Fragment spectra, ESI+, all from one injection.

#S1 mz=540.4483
strong (>30%): 133.087 177.113 327.203 [C14H31O8+]
medium (5-30%): 127.149 [C9H19+] 134.089 197.227 [C14H29+] 221.138 239.150 [C10H23O6+] 283.178 285.283 457.351 458.356 523.422 [C28H59O8+ (loss of NH3)] 524.426
-> C28H62NO8+; most likely C28H58O8 as [M+NH4]+. No structure assigned. Likely class: Organooxygen compounds. This scan alone may not settle the call. Eluted at 566 s.
Ranked candidates for C28H58O8 [M+NH4]+: CCCCCCCCCCCCCCOCCOCCOCCOCCOCCOCCOCCO (36%) | other (64%)

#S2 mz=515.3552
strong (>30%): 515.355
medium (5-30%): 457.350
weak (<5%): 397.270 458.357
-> Tentative composition C26H52NaO8+. Eluted at 567 s.

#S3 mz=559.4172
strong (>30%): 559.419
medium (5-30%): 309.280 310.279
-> Tentative composition C29H60NaO8+. This scan alone may not settle the call. Eluted at 579 s.

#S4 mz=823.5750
strong (>30%): 823.574 [precursor]
weak (<5%): 739.479 [C35H72NaO14+ (loss of C6H12)] 820.622
-> C41H84NaO14+; most likely C41H84O14 as [M+Na]+. No structure assigned. Likely class: Organooxygen compounds. Another ion of the same compound would help confirm this. Eluted at 582 s.

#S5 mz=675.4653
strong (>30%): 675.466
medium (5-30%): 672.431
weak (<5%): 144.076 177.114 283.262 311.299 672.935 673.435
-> Tentative composition C34H68NaO11+. Eluted at 589 s.

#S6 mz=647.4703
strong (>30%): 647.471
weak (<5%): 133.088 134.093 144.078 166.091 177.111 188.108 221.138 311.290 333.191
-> C33H68NaO10+; most likely C33H68O10 as [M+Na]+. No structure assigned. Eluted at 589 s.

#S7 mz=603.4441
strong (>30%): 603.444 [precursor]
weak (<5%): 133.086 134.090 144.078 166.089 177.114 188.100 232.135 333.190 [C14H30NaO7+] 377.218 [C16H34NaO8+] 421.237 [C18H38NaO9+] 439.157 569.296 601.395
-> C31H64NaO9+; most likely C31H64O9 as [M+Na]+. No structure assigned. Eluted at 591 s.
Ranked candidates for C31H64O9 [M+Na]+: CCCCCCCCCCCCCCCOCCOCCOCCOCCOCCOCCOCCOCCO (28%) | CCCCCCCCCCCCCOCCOCCOCCOCCOCCOCCOCCOCCOCC (16%) | CCCCCCCCCCCCOCC(C)OCC(C)OCC(C)OCCOCCOCCOCCOCCO (4%) | other (52%)

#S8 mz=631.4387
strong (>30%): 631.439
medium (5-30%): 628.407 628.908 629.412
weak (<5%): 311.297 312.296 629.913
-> Tentative composition C32H64NaO10+. Eluted at 592 s.

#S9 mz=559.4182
strong (>30%): 559.418 [precursor]
weak (<5%): 133.087 144.078 155.100 166.092 177.114 188.105 289.166 [C14H25O6+] 333.189 [C14H30NaO7+] 375.194 377.216 [C16H34NaO8+] 421.240 465.261 557.381
-> C29H60NaO8+; most likely C29H60O8 as [M+Na]+. No structure assigned. Likely class: Organooxygen compounds. Eluted at 595 s.
Ranked candidates for C29H60O8 [M+Na]+: CCCCCCCCCCCCCOCCOCCOCCOCCOCCOCCOCCOCC (36%) | CCCCCCCCCCCCCCCOCCOCCOCCOCCOCCOCCOCCO (15%) | CCCCCCCCCCCCOCCOCCOCCOCCOCCCCCOCCOCCO (4%) | other (45%)

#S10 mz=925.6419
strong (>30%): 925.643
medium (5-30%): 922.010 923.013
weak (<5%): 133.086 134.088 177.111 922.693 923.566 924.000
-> Tentative composition C46H94NaO16+. Another ion of the same compound would help confirm this. Eluted at 605 s.

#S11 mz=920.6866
strong (>30%): 133.086 177.112 920.689 [precursor]
medium (5-30%): 117.091 [C6H13O2+] 131.070 [C6H11O3+] 175.097 [C8H15O4+] 178.118 221.139 [C10H21O5+] 225.258 [C16H33+] 265.164 [C12H25O6+] 313.309 [C20H41O2+] 357.336 [C22H45O3+] 903.660 [C46H95O16+ (loss of NH3)] 904.659 [C45H94NO16+ (loss of CH4)]
-> C46H98NO16+; most likely C46H94O16 as [M+NH4]+. No structure assigned. Eluted at 605 s.
Ranked candidates for C46H94O16 [M+NH4]+: CCCCCCCCCCCCCCCCOCCOCCOCCOCCOCCOCCOCCOCCOCCOCCOCCOCCOCCOCCOCCO (22%) | other (78%)

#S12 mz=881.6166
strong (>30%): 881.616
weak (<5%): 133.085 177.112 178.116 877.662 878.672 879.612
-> Ion formula C44H90NaO15+; adduct and structure open. Another ion of the same compound would help confirm this. Eluted at 606 s.

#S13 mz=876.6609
strong (>30%): 133.086 177.113 876.663 [precursor]
medium (5-30%): 117.090 [C6H13O2+] 131.070 [C6H11O3+] 134.090 161.118 [C8H17O3+] 221.137 [C10H21O5+] 225.260 [C16H33+] 265.169 313.309 [C20H41O2+] 357.336 [C22H45O3+] 859.637 [C44H91O15+ (loss of NH3)] 860.630 [C43H90NO15+ (loss of CH4)]
-> [M+NH4]+ of C44H90O15; a weak lead is CCCCCCCCCCCCCCCCOCCOCCOCCOCCOCCOCCOCCOCCOCCOCCOCCOCCOCCOCCO or something close to it. Eluted at 606 s.
Ranked candidates for C44H90O15 [M+NH4]+: CCCCCCCCCCCCCCCCOCCOCCOCCOCCOCCOCCOCCOCCOCCOCCOCCOCCOCCOCCO (33%) | other (67%)

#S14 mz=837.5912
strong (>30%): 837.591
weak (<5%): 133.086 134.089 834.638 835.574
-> Tentative composition C42H86NaO14+. Another ion of the same compound would help confirm this. Eluted at 608 s.

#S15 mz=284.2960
strong (>30%): 284.296 [precursor]
medium (5-30%): 102.092 [C5H12NO+]
weak (<5%): 116.106 [C6H14NO+] 130.125 158.153 [C9H20NO+] 214.219 [C13H28NO+ (loss of C5H10)]
-> Likely amylamine-C13:0, CCCCCCCCCCCCC(=O)NCCCCC or a close isomer (C18H37NO, [M+H]+). Eluted at 609 s.
Ranked candidates for C18H37NO [M+H]+: amylamine-C13:0, CCCCCCCCCCCCC(=O)NCCCCC (37%) | N-tridecylpentanamide, CCCCCCCCCCCCCNC(=O)CCCC (23%) | N-ethylpalmitamide, CCCCCCCCCCCCCCCC(=O)NCC (6%) | 7-methyl-N-nonyloctanamide, CCCCCCCCCNC(=O)CCCCCC(C)C (4%) | other (30%)

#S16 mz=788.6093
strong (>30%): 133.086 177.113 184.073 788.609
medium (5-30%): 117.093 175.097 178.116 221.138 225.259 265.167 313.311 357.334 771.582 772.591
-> Losses from the precursor: NH3 to 771.582. Low-mass fragments fit 117.093 C6H13O2+. Formula: undetermined. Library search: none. Eluted at 610 s.

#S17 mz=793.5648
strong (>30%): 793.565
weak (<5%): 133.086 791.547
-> Ion formula C40H82NaO13+; adduct and structure open. Another ion of the same compound would help confirm this. Eluted at 611 s.

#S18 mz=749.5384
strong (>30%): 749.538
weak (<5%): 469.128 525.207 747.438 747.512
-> Ion formula C38H78NaO12+; adduct and structure open. Another ion of the same compound would help confirm this. Eluted at 614 s.

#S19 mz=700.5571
strong (>30%): 133.086 177.113 313.310 [C20H41O2+] 683.532 [C36H75O11+ (loss of NH3)] 700.556 [precursor]
medium (5-30%): 117.094 127.148 [C9H19+] 161.117 [C8H17O3+] 169.194 [C12H25+] 221.139 [C10H21O5+] 265.162 [C12H25O6+] 309.193 [C14H29O7+] 459.282 [C20H43O11+] 684.533
-> [M+NH4]+ of C36H74O11; a weak lead is CCCCCCCCCCCCCCCCOCCOCCOCCOCCOCCOCCOCCOCCOCCOCCO or something close to it. This scan alone may not settle the call. Eluted at 615 s.
Ranked candidates for C36H74O11 [M+NH4]+: CCCCCCCCCCCCCCCCOCCOCCOCCOCCOCCOCCOCCOCCOCCOCCO (35%) | other (65%)

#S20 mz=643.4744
strong (>30%): 643.474 [precursor]
medium (5-30%): 157.087 [C8H13O3+] 213.117 387.200 [C17H32NaO8+]
weak (<5%): 189.111 [C9H17O4+] 227.126 369.193 641.444
-> Tentative composition C34H68NaO9+. Another ion of the same compound would help confirm this. Eluted at 630 s.

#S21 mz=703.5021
strong (>30%): 703.496 [precursor]
medium (5-30%): 133.086 144.076 177.114 210.121 221.136 [C10H21O5+] 309.275 [C18H38NaO2+] 701.421 701.465
weak (<5%): 166.090 312.296 333.193 [C16H29O7+] 377.222
-> Tentative composition C36H72NaO11+. Another ion of the same compound would help confirm this. Eluted at 639 s.

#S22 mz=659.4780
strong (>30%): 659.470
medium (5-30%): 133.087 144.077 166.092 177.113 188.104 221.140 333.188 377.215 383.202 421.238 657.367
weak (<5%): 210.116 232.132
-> Tentative composition C34H68NaO10+. This scan alone may not settle the call. Eluted at 640 s.
Ranked candidates for C34H68O10 [M+Na]+: CCCCCCCCCCCCCCCCCC(=O)OCCOCCOCCOCCOCCOCCOCCOCCO (36%) | other (64%)

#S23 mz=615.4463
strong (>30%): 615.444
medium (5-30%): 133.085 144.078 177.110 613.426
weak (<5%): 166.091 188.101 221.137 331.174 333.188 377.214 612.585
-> Ion formula C32H64NaO9+; adduct and structure open. Likely class: Fatty Acyls. Another ion of the same compound would help confirm this. Eluted at 643 s.

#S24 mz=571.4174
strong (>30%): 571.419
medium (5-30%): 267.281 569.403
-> Ion formula C30H60NaO8+; adduct and structure open. Another ion of the same compound would help confirm this. Eluted at 645 s.

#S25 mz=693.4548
strong (>30%): 693.455 [precursor]
medium (5-30%): 211.095 227.128 437.213 [C21H34NaO8+] 483.368 505.350 506.354 691.439
weak (<5%): 125.097 [C8H13O+] 171.102 [C9H15O3+] 193.083 [C9H14NaO3+] 249.111 438.214 507.357
-> Tentative composition C37H66NaO10+. Eluted at 647 s.

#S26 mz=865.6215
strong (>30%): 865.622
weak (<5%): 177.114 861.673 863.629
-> Tentative composition C44H90NaO14+. Another ion of the same compound would help confirm this. Eluted at 661 s.

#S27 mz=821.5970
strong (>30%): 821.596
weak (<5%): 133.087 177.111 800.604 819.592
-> C42H86NaO13+; most likely C42H86O13 as [M+Na]+. No structure assigned. Eluted at 663 s.
Ranked candidates for C42H86O13 [M+Na]+: CCCCCCCCCCCCCCCCCCOCCOCCOCCOCCOCCOCCOCCOCCOCCOCCOCCOCCO (47%) | CCCCCCCCCCCCOCC(C)OCC(C)OCC(C)OCC(C)OCC(C)OCC(C)OCCOCCOCCOCCOCCOCCO (10%) | other (43%)

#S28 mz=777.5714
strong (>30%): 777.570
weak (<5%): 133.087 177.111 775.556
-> [M+Na]+ of C40H82O12; a weak lead is CCCCCCCCCCCCCCCCCCOCCOCCOCCOCCOCCOCCOCCOCCOCCOCCOCCO or something close to it. Likely class: Organooxygen compounds. Another ion of the same compound would help confirm this. Eluted at 666 s.

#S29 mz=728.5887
strong (>30%): 133.087 171.139 [C10H19O2+] 177.113 711.560 [C38H79O11+ (loss of NH3)] 728.586 [precursor]
medium (5-30%): 117.093 [C6H13O2+] 131.071 [C6H11O3+] 178.117 221.140 253.289 [C18H37+] 297.315 [C20H41O+] 341.342 [C22H45O2+] 385.367 [C24H49O3+] 726.574
-> [M+NH4]+ of C38H78O11; a weak lead is CCCCCCCCCCCCCCCCCCOCCOCCOCCOCCOCCOCCOCCOCCOCCOCCO or something close to it. This scan alone may not settle the call. Eluted at 667 s.
Ranked candidates for C38H78O11 [M+NH4]+: CCCCCCCCCCCCCCCCCCOCCOCCOCCOCCOCCOCCOCCOCCOCCOCCO (31%) | other (69%)

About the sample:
Source given for the study: Homo sapiens
Mass spectrometer: maXis
Preparation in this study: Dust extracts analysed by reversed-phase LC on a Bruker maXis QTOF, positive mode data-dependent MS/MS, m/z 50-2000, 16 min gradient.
Material: child mattress dust
Health: no asthma
Title: Mattress Dust
Keywords: asthma
MassIVE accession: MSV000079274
